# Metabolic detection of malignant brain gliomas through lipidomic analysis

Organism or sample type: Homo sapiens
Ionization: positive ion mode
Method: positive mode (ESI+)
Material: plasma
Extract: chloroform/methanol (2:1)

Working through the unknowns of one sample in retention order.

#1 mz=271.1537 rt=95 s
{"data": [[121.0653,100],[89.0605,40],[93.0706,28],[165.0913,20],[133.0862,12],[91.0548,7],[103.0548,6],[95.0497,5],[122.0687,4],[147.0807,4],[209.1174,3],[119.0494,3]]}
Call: Likely 2-[2-[2-(2-phenoxyethoxy)ethoxy]ethoxy]ethanol, OCCOCCOCCOCCOc1ccccc1 (C14H22O5, [M+H]+). Class: Phenol ethers.
Structure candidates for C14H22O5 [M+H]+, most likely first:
2-[2-[2-(2-phenoxyethoxy)ethoxy]ethoxy]ethanol, OCCOCCOCCOCCOc1ccccc1 (77%)
something else (23%)
Fragment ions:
165.0913 C10H13O2+
133.0862 C6H13O3+
121.0653 C8H9O+
103.0548 C8H7+
95.0497 C6H7O+
93.0706 C7H9+
91.0548 C7H7+
89.0605 C4H9O2+

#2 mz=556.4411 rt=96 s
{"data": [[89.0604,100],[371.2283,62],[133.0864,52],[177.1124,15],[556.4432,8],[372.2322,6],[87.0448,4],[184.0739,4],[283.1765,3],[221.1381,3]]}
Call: [M+NH4]+ of C28H58O9; probably Octaethylene glycol monododecyl ether, CCCCCCCCCCCCOCCOCCOCCOCCOCCOCCOCCOCCO or a near isomer. Class: Organooxygen compounds.
Structure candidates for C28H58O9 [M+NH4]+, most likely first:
Octaethylene glycol monododecyl ether, CCCCCCCCCCCCOCCOCCOCCOCCOCCOCCOCCOCCO (74%)
something else (26%)
Fragment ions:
556.4432 C28H62NO9+ (precursor)
371.2283 C16H35O9+
177.1124 C8H17O4+
133.0864 C6H13O3+
89.0604 C4H9O2+
87.0448 C4H7O2+

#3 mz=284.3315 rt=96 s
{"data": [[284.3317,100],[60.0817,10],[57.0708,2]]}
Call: C19H42N+; most likely C19H42N as [M]+. No structure assigned. Class: Organonitrogen compounds.
Structure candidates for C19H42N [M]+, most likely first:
cetrimonium, CCCCCCCCCCCCCCCC[N+](C)(C)C (17%)
something else (83%)
Fragment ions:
284.3317 C19H42N+ (precursor)
60.0817 C3H10N+
57.0708 C4H9+

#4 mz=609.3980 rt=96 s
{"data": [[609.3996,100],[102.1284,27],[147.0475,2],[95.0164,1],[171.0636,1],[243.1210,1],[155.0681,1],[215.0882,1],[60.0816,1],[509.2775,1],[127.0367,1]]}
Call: Ion formula probably C32H58NaO9+. This ion alone may not settle the call.

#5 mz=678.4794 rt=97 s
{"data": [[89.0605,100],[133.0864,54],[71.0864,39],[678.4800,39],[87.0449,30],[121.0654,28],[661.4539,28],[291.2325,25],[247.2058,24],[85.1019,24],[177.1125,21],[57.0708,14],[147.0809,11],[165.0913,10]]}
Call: Tentatively CCCCCCCCCc1ccc(OCCOCCOCCOCCOCCOCCOCCOCCOCCOCCO)cc1 or a related isomer (C35H64O11, [M+NH4]+).
Structure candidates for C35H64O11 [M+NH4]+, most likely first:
CCCCCCCCCc1ccc(OCCOCCOCCOCCOCCOCCOCCOCCOCCOCCO)cc1 (17%)
CCCCCCC(C)(C)c1ccc(OCCOCCOCCOCCOCCOCCOCCOCCOCCOCCO)cc1 (14%)
CC(C)CC(C)CC(C)c1ccc(OCCOCCOCCOCCOCCOCCOCCOCCOCCOCCO)cc1 (6%)
something else (63%)
Fragment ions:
678.4800 C35H68NO11+ (precursor)
661.4539 C35H65O11+ loss of NH3
291.2325 C19H31O2+
177.1125 C8H17O4+
165.0913 C10H13O2+
147.0809 C10H11O+
133.0864 C6H13O3+
121.0654 C8H9O+
89.0605 C4H9O2+
87.0449 C4H7O2+
85.1019 C6H13+
71.0864 C5H11+
57.0708 C4H9+

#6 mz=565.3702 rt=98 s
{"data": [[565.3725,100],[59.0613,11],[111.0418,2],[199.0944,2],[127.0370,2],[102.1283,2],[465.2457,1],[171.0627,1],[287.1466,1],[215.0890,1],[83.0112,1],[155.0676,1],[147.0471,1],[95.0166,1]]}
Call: Ion formula probably C30H54NaO8+.

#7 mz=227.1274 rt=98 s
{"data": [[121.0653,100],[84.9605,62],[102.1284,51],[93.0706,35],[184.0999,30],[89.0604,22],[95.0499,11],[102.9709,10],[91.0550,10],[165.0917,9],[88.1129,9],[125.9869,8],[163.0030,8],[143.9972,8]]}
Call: Tentatively 2-[2-(2-phenoxyethoxy)ethoxy]ethanol, OCCOCCOCCOc1ccccc1 (C12H18O4, [M+H]+).
Structure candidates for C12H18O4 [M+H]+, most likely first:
2-[2-(2-phenoxyethoxy)ethoxy]ethanol, OCCOCCOCCOc1ccccc1 (55%)
something else (45%)
Fragment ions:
165.0917 C10H13O2+ loss of C2H6O2
121.0653 C8H9O+
95.0499 C6H7O+
93.0706 C7H9+
91.0550 C7H7+
89.0604 C4H9O2+

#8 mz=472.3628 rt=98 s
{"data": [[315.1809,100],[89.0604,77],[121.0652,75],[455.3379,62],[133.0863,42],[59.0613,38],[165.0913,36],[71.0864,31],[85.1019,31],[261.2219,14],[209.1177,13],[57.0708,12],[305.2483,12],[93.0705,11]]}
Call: C26H50NO6+; most likely C26H46O6 as [M+NH4]+. No structure assigned.
Fragment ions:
455.3379 C26H47O6+ loss of NH3
315.1809 C16H27O6+
209.1177 C12H17O3+
165.0913 C10H13O2+
121.0652 C8H9O+
93.0705 C7H9+
85.1019 C6H13+
71.0864 C5H11+
57.0708 C4H9+

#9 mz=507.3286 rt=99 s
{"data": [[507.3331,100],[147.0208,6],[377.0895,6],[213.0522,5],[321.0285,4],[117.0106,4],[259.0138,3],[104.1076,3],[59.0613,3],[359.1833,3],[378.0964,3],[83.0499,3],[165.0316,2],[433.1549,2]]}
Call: Composition C27H48NaO7+; not identified further. This scan alone may not settle the call.

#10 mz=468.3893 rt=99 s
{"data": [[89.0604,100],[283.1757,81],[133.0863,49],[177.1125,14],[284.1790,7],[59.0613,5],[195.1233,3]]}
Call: C24H54NO7+; most likely C24H50O7 as [M+NH4]+. No structure assigned.
Structure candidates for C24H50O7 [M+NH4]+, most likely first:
Hexaethylene glycol monododecyl ether, CCCCCCCCCCCCOCCOCCOCCOCCOCCOCCO (38%)
CCCCCCCCCCC(C)OCCOCCOCCOCCOCCOCCO (in silico) (5%)
something else (57%)
Fragment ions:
283.1757 C12H27O7+

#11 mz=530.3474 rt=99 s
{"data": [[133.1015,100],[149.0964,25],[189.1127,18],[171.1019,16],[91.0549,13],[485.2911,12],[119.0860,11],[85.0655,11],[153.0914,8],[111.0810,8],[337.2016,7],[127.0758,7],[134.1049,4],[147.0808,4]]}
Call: C31H48NO6+; most likely C31H44O6 as [M+NH4]+. No structure assigned.
Fragment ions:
485.2911 C29H41O6+ loss of C2H7N
189.1127 C9H17O4+
171.1019 C9H15O3+
153.0914 C9H13O2+
149.0964 C10H13O+
147.0808 C10H11O+
133.1015 C10H13+
127.0758 C7H11O2+
119.0860 C9H11+
111.0810 C7H11O+
91.0549 C7H7+
85.0655 C5H9O+

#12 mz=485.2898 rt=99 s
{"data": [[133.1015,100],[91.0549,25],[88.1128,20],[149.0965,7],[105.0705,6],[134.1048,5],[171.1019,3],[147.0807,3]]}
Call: Likely CCCc1ccc(C2OC(C(O)CO)C3OC(c4ccc(CCC)cc4)OC(CCC)C3O2)cc1 (C29H40O6, [M+H]+). Class: Benzene and substituted derivatives.
Structure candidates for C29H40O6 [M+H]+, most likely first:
CCCc1ccc(C2OC(C(O)CO)C3OC(c4ccc(CCC)cc4)OC(CCC)C3O2)cc1 (74%)
something else (26%)
Fragment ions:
149.0965 C10H13O+
133.1015 C10H13+
105.0705 C8H9+
91.0549 C7H7+ benzyl/tropylium

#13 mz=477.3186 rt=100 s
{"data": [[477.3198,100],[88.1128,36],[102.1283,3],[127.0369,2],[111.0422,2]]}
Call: Ion formula probably C26H46NaO6+. This ion alone may not settle the call.

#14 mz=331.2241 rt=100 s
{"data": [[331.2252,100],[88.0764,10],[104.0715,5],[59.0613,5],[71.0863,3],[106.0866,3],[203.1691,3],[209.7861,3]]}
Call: Ion formula probably C19H32NaO3+. This ion alone may not settle the call.

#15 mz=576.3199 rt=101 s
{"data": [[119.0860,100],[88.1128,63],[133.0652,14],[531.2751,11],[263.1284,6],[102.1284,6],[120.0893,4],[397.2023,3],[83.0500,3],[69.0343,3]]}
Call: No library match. No confident formula. Small ions: 119.0860 C9H11+, 102.1284 C6H16N+, 88.1128 C5H14N+.

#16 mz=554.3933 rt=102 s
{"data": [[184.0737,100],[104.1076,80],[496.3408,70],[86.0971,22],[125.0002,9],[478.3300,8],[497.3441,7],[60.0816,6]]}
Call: C26H57N3O7P+; most likely C26H53N2O7P as [M+NH4]+. No structure assigned.
Fragment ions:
496.3408 C24H51NO7P+ loss of C2H6N2
125.0002 C2H6O4P+
104.1076 C5H14NO+
86.0971 C5H12N+
60.0816 C3H10N+

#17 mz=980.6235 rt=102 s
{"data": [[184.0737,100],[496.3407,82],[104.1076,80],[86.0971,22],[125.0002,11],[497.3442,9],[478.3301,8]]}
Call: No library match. No confident formula. Small ions: 104.1076 C5H14NO+, 86.0971 C5H12N+. Possible markers: 104.1076 (choline).

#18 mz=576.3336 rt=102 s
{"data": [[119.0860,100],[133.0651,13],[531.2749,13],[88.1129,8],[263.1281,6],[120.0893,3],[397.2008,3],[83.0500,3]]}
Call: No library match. No confident formula. Small ions: 119.0860 C9H11+, 88.1129 C5H14N+.

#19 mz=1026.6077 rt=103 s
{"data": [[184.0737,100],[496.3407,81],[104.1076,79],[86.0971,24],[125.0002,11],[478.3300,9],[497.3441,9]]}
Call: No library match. No confident formula. Small ions: 104.1076 C5H14NO+, 86.0971 C5H12N+. Possible markers: 104.1076 (choline).

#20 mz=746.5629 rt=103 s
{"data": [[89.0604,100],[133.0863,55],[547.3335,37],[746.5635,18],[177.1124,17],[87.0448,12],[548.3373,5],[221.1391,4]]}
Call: Ion formula probably C37H80NO13+.
Structure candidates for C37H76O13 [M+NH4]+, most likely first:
CCCCCCCCCCCCCOCCOCCOCCOCCOCCOCCOCCOCCOCCOCCOCCOCCO (16%)
CCCCCCCCCCCC(C)OCCOCCOCCOCCOCCOCCOCCOCCOCCOCCOCCOCCO (in silico) (6%)
something else (78%)
Fragment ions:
746.5635 C37H80NO13+ (precursor)
547.3335 C24H51O13+
177.1124 C8H17O4+
133.0863 C6H13O3+
89.0604 C4H9O2+
87.0448 C4H7O2+

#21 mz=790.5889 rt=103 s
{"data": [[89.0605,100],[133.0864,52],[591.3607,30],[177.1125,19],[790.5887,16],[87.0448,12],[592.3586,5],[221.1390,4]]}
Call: C39H84NO14+; most likely C39H80O14 as [M+NH4]+. No structure assigned. Class: Organooxygen compounds.
Structure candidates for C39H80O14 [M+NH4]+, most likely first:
CCCCCCCCCCCCCOCCOCCOCCOCCOCCOCCOCCOCCOCCOCCOCCOCCOCCO (30%)
CCCCCCCCCCCC(C)OCCOCCOCCOCCOCCOCCOCCOCCOCCOCCOCCOCCOCCO (in silico) (4%)
CC(C)CCCCCCCCCCOCCOCCOCCOCCOCCOCCOCCOCCOCCOCCOCCOCCOCCO (4%)
something else (62%)
Fragment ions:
790.5887 C39H84NO14+ (precursor)
592.3586 C25H54NO14+
591.3607 C26H55O14+
221.1390 C10H21O5+
177.1125 C8H17O4+
133.0864 C6H13O3+
89.0605 C4H9O2+
87.0448 C4H7O2+

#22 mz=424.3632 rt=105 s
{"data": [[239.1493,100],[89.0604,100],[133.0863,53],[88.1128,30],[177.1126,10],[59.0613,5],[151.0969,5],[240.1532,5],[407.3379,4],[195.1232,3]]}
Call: Composition C22H50NO6+; not identified further. Class: Organooxygen compounds.
Fragment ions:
407.3379 C22H47O6+ loss of NH3
151.0969 C6H15O4+

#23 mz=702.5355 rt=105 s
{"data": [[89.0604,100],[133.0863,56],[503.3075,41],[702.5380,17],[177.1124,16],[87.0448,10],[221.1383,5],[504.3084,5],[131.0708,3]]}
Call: C35H76NO12+; most likely C35H72O12 as [M+NH4]+. No structure assigned. Class: Organooxygen compounds.
Structure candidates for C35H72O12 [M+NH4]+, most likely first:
CCCCCCCCCCCCCOCCOCCOCCOCCOCCOCCOCCOCCOCCOCCOCCO (46%)
CC(C)CCCCCCCCCCOCCOCCOCCOCCOCCOCCOCCOCCOCCOCCOCCO (4%)
something else (50%)
Fragment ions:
702.5380 C35H76NO12+ (precursor)
503.3075 C22H47O12+
177.1124 C8H17O4+
133.0863 C6H13O3+
89.0604 C4H9O2+
87.0448 C4H7O2+

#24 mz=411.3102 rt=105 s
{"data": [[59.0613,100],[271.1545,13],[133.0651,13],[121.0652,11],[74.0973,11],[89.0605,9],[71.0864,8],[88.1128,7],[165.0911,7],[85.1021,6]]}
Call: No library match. No confident formula. Small ions: 121.0652 C8H9O+, 89.0605 C4H9O2+, 88.1128 C5H14N+, 85.1021 C6H13+, 74.0973 C4H12N+, 71.0864 C5H11+, 59.0613 C2H7N2+.

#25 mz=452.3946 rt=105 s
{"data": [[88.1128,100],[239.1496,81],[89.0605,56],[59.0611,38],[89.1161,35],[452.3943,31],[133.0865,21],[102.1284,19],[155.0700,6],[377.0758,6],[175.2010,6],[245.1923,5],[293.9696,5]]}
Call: Ion formula probably C24H54NO6+. Class: Organooxygen compounds.
Fragment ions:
452.3943 C24H54NO6+ (precursor)
245.1923 C17H25O+
239.1496 C10H23O6+

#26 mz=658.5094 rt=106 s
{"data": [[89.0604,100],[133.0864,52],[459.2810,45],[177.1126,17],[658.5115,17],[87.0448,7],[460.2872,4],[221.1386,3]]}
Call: C33H72NO11+; most likely C33H68O11 as [M+NH4]+. No structure assigned. Class: Organooxygen compounds.
Structure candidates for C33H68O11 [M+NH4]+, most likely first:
C13-Alcohol-10-ethoxylate, CCCCCCCCCCCCCOCCOCCOCCOCCOCCOCCOCCOCCOCCOCCO (23%)
CCCCCCCCCCCC(C)OCCOCCOCCOCCOCCOCCOCCOCCOCCOCCO (20%)
CC(C)CCCCCCCCCCOCCOCCOCCOCCOCCOCCOCCOCCOCCOCCO (5%)
something else (52%)
Fragment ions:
658.5115 C33H72NO11+ (precursor)
459.2810 C20H43O11+
177.1126 C8H17O4+
133.0864 C6H13O3+
89.0604 C4H9O2+
87.0448 C4H7O2+

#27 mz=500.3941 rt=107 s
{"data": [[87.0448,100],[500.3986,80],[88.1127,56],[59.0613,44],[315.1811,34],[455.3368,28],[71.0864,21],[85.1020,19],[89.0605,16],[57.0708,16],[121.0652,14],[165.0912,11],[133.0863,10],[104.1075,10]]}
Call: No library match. No confident formula. Neutral losses: C2H7N to 455.3368. Small ions: 121.0652 C8H9O+, 104.1075 C5H14NO+, 89.0605 C4H9O2+, 88.1127 C5H14N+, 87.0448 C4H7O2+, 85.1020 C6H13+, 71.0864 C5H11+, 59.0613 C2H7N2+, 57.0708 C4H9+. Possible markers: 89.0605 (polyethylene glycol unit).

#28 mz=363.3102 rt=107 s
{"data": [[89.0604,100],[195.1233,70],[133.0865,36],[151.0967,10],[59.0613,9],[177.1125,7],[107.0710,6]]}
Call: Tentatively 3,6,9,12-Tetraoxatetracosan-1-ol, CCCCCCCCCCCCOCCOCCOCCOCCO or a related isomer (C20H42O5, [M+H]+). Class: Organooxygen compounds.
Structure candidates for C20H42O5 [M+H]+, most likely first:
3,6,9,12-Tetraoxatetracosan-1-ol, CCCCCCCCCCCCOCCOCCOCCOCCO (50%)
2-[2-[2-(2-dodecan-2-yloxyethoxy)ethoxy]ethoxy]ethanol, CCCCCCCCCCC(C)OCCOCCOCCOCCO (8%)
something else (42%)
Fragment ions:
195.1233 C8H19O5+
151.0967 C6H15O4+
107.0710 C4H11O3+

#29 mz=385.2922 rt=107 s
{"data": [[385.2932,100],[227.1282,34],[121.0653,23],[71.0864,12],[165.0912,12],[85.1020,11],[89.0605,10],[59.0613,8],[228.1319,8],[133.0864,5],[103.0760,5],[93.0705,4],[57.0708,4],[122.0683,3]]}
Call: C20H42NaO5+; most likely C20H42O5 as [M+Na]+. No structure assigned. Class: Organooxygen compounds. This ion alone may not settle the call.
Fragment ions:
385.2932 C20H42NaO5+ (precursor)
121.0653 C8H9O+
103.0760 C5H11O2+
93.0705 C7H9+
85.1020 C6H13+
71.0864 C5H11+
57.0708 C4H9+
